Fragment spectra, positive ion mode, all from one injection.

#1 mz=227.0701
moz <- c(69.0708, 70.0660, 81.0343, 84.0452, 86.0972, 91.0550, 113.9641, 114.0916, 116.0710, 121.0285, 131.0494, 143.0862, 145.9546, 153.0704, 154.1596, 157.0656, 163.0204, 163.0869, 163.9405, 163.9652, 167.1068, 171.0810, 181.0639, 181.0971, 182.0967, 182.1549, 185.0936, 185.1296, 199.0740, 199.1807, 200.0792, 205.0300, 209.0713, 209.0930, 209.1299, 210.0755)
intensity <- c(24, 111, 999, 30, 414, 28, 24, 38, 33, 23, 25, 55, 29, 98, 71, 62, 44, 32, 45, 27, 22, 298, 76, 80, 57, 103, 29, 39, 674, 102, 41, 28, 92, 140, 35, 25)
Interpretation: By mass alone: 143.0862 C11H11+, 86.0972 C5H12N+, 81.0343 C5H5O+, 70.0660 C4H8N+. Formula: undetermined. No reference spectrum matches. RT = 11.8 min

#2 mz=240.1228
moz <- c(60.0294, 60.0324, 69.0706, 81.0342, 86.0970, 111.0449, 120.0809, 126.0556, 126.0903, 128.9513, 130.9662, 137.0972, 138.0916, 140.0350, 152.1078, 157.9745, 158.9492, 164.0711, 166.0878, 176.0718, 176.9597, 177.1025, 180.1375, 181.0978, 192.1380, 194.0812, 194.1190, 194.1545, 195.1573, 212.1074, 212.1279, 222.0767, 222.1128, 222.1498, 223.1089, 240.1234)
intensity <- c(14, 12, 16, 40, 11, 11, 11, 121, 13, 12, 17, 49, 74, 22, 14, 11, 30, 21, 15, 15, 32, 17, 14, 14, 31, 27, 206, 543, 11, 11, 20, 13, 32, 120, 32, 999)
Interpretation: Tentative composition C12H18NO4+. RT = 11.8 min

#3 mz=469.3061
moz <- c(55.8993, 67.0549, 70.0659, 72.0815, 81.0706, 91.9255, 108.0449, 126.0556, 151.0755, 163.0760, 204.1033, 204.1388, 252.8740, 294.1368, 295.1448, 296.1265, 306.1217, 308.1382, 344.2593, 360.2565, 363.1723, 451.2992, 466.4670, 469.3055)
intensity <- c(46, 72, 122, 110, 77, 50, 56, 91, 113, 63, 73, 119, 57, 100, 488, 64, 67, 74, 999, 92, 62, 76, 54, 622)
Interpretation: Tentative composition C28H41N2O4+. Confidence 0.63. RT = 11.8 min.
Peaks: 469.3055: precursor | 451.2992: C28H39N2O3+ loss of H2O | 344.2593: C22H34NO2+ | 295.1448: C18H19N2O2+ | 204.1388: C13H18NO+ | 204.1033: C12H14NO2+ | 163.0760: C10H11O2+ | 151.0755: C9H11O2+ | 126.0556: C6H8NO2+ | 108.0449: C6H6NO+ | 81.0706: C6H9+ | 72.0815: C4H10N+ | 70.0659: C4H8N+ | 67.0549: C5H7+

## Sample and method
Source given for the study: cereal vinegar sediment (food)
Mass spectrometer: Q Exactive HF-X
Study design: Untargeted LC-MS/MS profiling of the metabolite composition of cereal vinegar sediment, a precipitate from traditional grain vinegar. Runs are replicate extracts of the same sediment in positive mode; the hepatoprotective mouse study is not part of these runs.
Sample: material: cereal vinegar sediment; method: positive mode, HSS T3, Q Exactive HF-X; extract: 80% methanol
Study: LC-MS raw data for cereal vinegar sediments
Keywords: cereal vinegar sediment, LC-MS
Accession: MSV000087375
